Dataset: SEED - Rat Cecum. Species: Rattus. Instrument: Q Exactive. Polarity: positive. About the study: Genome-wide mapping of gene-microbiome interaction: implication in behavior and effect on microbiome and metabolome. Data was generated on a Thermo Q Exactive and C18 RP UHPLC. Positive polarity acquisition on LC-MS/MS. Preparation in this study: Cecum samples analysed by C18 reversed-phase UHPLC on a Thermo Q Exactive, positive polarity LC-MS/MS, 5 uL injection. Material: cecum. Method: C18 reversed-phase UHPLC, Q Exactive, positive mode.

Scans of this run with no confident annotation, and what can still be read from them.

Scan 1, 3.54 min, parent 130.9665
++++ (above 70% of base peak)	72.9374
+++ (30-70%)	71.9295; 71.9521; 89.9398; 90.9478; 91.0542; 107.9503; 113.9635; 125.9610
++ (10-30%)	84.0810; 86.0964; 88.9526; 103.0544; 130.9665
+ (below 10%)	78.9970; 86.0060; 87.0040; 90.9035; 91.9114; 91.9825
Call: Likely inorganic or metal-containing ion. (p = 0.80)

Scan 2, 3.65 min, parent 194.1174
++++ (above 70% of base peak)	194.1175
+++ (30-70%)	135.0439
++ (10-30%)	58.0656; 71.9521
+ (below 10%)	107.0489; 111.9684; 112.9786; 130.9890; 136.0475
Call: C11H16NO2+; most likely C11H16NO2 as [M]+. No structure assigned. (p = 0.81).
Peaks:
m/z 58.0656 C3H8N+
m/z 107.0489 C7H7O+
m/z 135.0439 C8H7O2+
m/z 194.1175 precursor
Candidates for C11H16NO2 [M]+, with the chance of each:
0.48 (4-carboxyphenyl)methyl-trimethylazanium, C[N+](C)(C)Cc1ccc(C(=O)O)cc1
0.03 (3-carboxyphenyl)methyl-trimethylazanium, C[N+](C)(C)Cc1cccc(C(=O)O)c1
0.49 none of these

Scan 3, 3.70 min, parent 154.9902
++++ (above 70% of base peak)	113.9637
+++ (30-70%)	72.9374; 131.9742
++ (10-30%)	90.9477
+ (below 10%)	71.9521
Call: Likely inorganic or metal-containing ion. (p = 0.80)

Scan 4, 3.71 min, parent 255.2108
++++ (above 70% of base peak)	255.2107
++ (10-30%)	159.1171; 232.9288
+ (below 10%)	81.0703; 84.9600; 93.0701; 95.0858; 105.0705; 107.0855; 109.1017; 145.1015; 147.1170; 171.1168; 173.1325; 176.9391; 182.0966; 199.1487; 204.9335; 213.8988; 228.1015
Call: Ion formula C19H27+; adduct and structure open. (p = 0.96).
Peaks:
m/z 81.0703 C6H9+
m/z 93.0701 C7H9+
m/z 95.0858 C7H11+
m/z 105.0705 C8H9+
m/z 107.0855 C8H11+
m/z 109.1017 C8H13+
m/z 145.1015 C11H13+
m/z 147.1170 C11H15+
m/z 159.1171 C12H15+
m/z 171.1168 C13H15+
m/z 173.1325 C13H17+
m/z 199.1487 C15H19+
m/z 255.2107 precursor
Candidates, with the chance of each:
0.27 Androsterone, CC12CCC3C(CCC4CC(O)CCC43C)C1CCC2=O as [M+H-2H2O]+
0.16 CC12C=CCC1C1C(O)CC3CC(O)CCC3(C)C1CC2 as [M+H-2H2O]+
0.04 CC12CCCCC1=CC=C1C2=CCC2(C)CCCC12 as [M+H]+
0.03 Cetadiol, CC12CCC3C(CC=C4CC(O)CCC43C)C1CC(O)C2 as [M+H-2H2O]+
0.50 none of these

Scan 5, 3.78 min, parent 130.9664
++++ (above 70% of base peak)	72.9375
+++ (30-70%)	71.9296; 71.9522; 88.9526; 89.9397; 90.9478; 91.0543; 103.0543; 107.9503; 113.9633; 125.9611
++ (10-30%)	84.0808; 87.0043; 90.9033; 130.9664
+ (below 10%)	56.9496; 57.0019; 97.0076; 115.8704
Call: Likely inorganic or metal-containing ion. (p = 0.80)

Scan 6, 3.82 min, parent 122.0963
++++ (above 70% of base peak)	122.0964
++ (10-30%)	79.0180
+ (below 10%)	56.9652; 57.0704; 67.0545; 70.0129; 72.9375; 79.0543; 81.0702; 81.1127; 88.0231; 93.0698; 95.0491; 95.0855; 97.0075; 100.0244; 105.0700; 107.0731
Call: Ion formula C8H12N+; adduct and structure open. May be an in-source fragment.

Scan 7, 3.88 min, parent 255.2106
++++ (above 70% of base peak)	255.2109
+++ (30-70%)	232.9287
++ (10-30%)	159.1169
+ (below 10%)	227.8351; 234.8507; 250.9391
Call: Ion formula C19H27+; adduct and structure open. This scan alone may not settle the call.

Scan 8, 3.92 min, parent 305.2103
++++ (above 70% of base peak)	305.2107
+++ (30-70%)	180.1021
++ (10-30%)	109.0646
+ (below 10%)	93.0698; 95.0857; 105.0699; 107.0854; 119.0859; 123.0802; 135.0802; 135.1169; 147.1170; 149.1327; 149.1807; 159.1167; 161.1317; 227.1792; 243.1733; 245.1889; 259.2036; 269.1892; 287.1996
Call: C19H29O3+; most likely C19H28O3 as [M+H]+. No structure assigned. (p = 0.81).
Peaks:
m/z 93.0698 C7H9+
m/z 95.0857 C7H11+
m/z 105.0699 C8H9+
m/z 107.0854 C8H11+
m/z 109.0646 C7H9O+
m/z 119.0859 C9H11+
m/z 123.0802 C8H11O+
m/z 135.0802 C9H11O+
m/z 135.1169 C10H15+
m/z 147.1170 C11H15+
m/z 149.1327 C11H17+
m/z 159.1167 C12H15+
m/z 161.1317 C12H17+
m/z 227.1792 C17H23+
m/z 269.1892 C19H25O+
m/z 287.1996 C19H27O2+
m/z 305.2107 precursor
Candidates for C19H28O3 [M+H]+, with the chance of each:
0.07 CC12CCC(=O)C=C1CCC1C2CCC2(C)C1CCC2(O)O
0.05 CC1=CC(=O)CC2C1(C)CCC1CC(CC(=O)O)CCC12C
0.03 CC12CCC3C(CCC4=CC(=O)CCC43C)C1C(O)(O)CC2
0.85 none of these

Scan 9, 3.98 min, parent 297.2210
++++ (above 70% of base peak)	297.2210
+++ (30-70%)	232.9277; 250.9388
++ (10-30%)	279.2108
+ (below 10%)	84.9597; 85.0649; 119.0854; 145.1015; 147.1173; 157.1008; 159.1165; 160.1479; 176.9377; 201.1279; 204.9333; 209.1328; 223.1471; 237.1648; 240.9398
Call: Ion formula C21H29O+; adduct and structure open. This scan alone may not settle the call.

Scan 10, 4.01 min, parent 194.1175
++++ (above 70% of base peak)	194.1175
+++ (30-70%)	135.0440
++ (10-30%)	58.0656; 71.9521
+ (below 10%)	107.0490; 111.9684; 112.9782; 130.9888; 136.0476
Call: C11H16NO2+; most likely C11H16NO2 as [M]+. No structure assigned. (p = 0.81).
Peaks:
m/z 58.0656 C3H8N+
m/z 135.0440 C8H7O2+
m/z 194.1175 precursor
Candidates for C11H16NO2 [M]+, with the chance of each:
0.48 (4-carboxyphenyl)methyl-trimethylazanium, C[N+](C)(C)Cc1ccc(C(=O)O)cc1
0.03 (3-carboxyphenyl)methyl-trimethylazanium, C[N+](C)(C)Cc1cccc(C(=O)O)c1
0.49 none of these

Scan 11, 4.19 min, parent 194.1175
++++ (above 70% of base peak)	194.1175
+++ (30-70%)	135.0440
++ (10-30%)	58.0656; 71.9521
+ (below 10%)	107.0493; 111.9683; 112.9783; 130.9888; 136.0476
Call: C11H16NO2+; most likely C11H16NO2 as [M]+. No structure assigned. (p = 0.81).
Peaks:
m/z 58.0656 C3H8N+
m/z 107.0493 C7H7O+
m/z 135.0440 C8H7O2+
m/z 194.1175 precursor
Candidates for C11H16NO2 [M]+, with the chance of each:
0.48 (4-carboxyphenyl)methyl-trimethylazanium, C[N+](C)(C)Cc1ccc(C(=O)O)cc1
0.03 (3-carboxyphenyl)methyl-trimethylazanium, C[N+](C)(C)Cc1cccc(C(=O)O)c1
0.49 none of these

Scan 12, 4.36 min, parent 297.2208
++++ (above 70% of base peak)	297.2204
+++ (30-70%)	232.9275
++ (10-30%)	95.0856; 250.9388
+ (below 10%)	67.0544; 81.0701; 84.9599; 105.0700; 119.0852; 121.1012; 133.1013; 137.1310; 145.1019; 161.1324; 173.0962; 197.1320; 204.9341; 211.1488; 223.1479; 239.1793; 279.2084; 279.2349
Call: Ion formula C21H29O+; adduct and structure open. (p = 0.92).
Peaks:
m/z 67.0544 C5H7+
m/z 81.0701 C6H9+
m/z 95.0856 C7H11+
m/z 105.0700 C8H9+
m/z 119.0852 C9H11+
m/z 121.1012 C9H13+
m/z 133.1013 C10H13+
m/z 145.1019 C11H13+
m/z 161.1324 C12H17+
m/z 173.0962 C12H13O+
m/z 197.1320 C15H17+
m/z 211.1488 C16H19+
m/z 223.1479 C17H19+
m/z 239.1793 C18H23+
m/z 297.2204 precursor
Candidates, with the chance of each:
0.06 progesterone, CC(=O)C1CCC2C3CCC4=CC(=O)CCC4(C)C3CCC12C as [M+H-H2O]+
0.04 CC12CCC=CC1=CCC1C2CCC2(C)C(=CC=O)CCC12 as [M+H]+
0.90 none of these

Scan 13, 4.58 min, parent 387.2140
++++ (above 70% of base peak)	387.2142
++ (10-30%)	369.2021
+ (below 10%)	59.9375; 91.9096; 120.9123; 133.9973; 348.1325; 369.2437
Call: Ion formula probably C21H32NaO5+.

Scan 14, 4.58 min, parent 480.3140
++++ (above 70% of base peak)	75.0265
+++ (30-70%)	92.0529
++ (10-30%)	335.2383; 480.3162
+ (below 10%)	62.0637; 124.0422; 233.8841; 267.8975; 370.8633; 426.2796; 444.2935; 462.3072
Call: [M+H]+ of C27H45NO4S; a weak lead is CSCCNC(=O)CCC(C)C1CCC2C3C(=O)CC4CC(O)CCC4(C)C3CC(O)C12C or something close to it. (p = 0.52).
Peaks:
m/z 75.0265 C3H7S+
m/z 92.0529 C3H10NS+
m/z 124.0422 C3H10NO2S+
m/z 444.2935 C27H42NO2S+
m/z 480.3162 precursor
Candidates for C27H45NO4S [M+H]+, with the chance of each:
0.32 CSCCNC(=O)CCC(C)C1CCC2C3C(=O)CC4CC(O)CCC4(C)C3CC(O)C12C
0.68 none of these

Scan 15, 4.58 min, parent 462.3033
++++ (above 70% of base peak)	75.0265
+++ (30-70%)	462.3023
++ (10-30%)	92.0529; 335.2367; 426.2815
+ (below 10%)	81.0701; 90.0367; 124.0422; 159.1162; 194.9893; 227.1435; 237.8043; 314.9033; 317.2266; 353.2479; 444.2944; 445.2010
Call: [M+H-H2O]+ of C27H45NO4S; best candidate, uncertain: CSCCNC(=O)CCC(C)C1CCC2C3C(=O)CC4CC(O)CCC4(C)C3CC(O)C12C. (p = 0.56).
Peaks:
m/z 75.0265 C3H7S+
m/z 81.0701 C6H9+
m/z 90.0367 C3H8NS+
m/z 92.0529 C3H10NS+
m/z 124.0422 C3H10NO2S+
m/z 159.1162 C12H15+
m/z 227.1435 C16H19O+
m/z 317.2266 C24H29+
m/z 335.2367 C24H31O+
m/z 353.2479 C24H33O2+
m/z 426.2815 C27H40NOS+
m/z 444.2944 C27H42NO2S+
m/z 462.3023 precursor
Candidates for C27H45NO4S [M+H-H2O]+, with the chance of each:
0.56 CSCCNC(=O)CCC(C)C1CCC2C3C(=O)CC4CC(O)CCC4(C)C3CC(O)C12C
0.44 none of these

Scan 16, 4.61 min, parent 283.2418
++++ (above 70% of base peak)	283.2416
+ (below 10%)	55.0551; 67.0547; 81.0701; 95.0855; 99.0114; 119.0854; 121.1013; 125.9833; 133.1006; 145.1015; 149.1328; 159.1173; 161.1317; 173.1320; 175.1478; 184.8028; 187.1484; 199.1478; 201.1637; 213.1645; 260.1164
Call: Ion formula probably C21H31+. (p = 0.83).
Peaks:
m/z 55.0551 C4H7+
m/z 67.0547 C5H7+
m/z 81.0701 C6H9+
m/z 95.0855 C7H11+
m/z 119.0854 C9H11+
m/z 121.1013 C9H13+
m/z 133.1006 C10H13+
m/z 145.1015 C11H13+
m/z 149.1328 C11H17+
m/z 159.1173 C12H15+
m/z 161.1317 C12H17+
m/z 173.1320 C13H17+
m/z 175.1478 C13H19+
m/z 187.1484 C14H19+
m/z 199.1478 C15H19+
m/z 201.1637 C15H21+
m/z 213.1645 C16H21+
m/z 283.2416 precursor
Candidates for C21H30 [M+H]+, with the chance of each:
0.08 C=C1CCC(=CC=C2CCCC3(C)C(C)CCC23)C(=C)C1
0.08 C=C1CCC(C)CC1=CC=C1CCCC2(C)C(=C)CCC12
0.07 C=C1CCC2=C(C1)CC(C)C1C2CCC2(C)C(=C)CCC12
0.77 none of these

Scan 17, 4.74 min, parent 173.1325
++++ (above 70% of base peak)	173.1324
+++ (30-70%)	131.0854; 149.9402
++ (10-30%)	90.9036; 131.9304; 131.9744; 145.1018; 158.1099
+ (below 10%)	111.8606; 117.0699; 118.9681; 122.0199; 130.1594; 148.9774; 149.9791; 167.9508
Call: Ion formula C13H17+; adduct and structure open. This scan alone may not settle the call.

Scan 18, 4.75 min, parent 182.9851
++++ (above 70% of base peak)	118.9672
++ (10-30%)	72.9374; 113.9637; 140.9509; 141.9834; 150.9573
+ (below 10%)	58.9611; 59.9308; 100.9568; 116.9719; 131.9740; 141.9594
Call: Likely inorganic or metal-containing ion. (p = 0.80)

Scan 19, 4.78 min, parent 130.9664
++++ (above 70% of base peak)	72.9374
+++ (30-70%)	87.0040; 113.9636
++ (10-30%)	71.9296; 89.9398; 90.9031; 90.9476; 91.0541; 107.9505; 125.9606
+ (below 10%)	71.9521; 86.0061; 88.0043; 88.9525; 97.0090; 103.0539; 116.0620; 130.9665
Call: Likely inorganic or metal-containing ion. (p = 0.80)

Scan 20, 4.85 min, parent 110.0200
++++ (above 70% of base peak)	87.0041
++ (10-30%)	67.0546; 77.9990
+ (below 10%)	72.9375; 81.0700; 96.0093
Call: Reads as magnesium adduct ion (MgC2H4N3O+). This scan alone may not settle the call. (p = 0.90)

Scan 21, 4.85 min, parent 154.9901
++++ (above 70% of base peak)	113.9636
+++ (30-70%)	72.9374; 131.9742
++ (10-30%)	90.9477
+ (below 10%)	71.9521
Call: Likely inorganic or metal-containing ion. (p = 0.80)

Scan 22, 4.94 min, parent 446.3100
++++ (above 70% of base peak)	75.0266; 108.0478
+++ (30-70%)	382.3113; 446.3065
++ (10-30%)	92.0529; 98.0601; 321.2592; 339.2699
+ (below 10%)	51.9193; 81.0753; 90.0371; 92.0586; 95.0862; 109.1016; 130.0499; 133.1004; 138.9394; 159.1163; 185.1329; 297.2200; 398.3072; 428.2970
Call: Ion formula probably C27H44NO2S+. This scan alone may not settle the call. (p = 0.59).
Peaks:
m/z 75.0266 C3H7S+
m/z 90.0371 C3H8NS+
m/z 92.0529 C3H10NS+
m/z 95.0862 C7H11+
m/z 98.0601 C5H8NO+
m/z 108.0478 C3H10NOS+
m/z 109.1016 C8H13+
m/z 133.1004 C10H13+
m/z 159.1163 C12H15+
m/z 185.1329 C14H17+
m/z 382.3113 C26H40NO+
m/z 428.2970 C27H42NOS+
m/z 446.3065 precursor
Candidates, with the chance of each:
0.09 CSCCNC(=O)CCC(C)C1CCC2C3C(O)C(O)C4CC(O)CCC4(C)C3CCC12C as [M+H-2H2O]+
0.03 CSCCNC(=O)CCC(C)C1CCC2C3C(O)CC4CC(=O)CCC4(C)C3CCC12C as [M+H-H2O]+ (in silico)
0.88 none of these
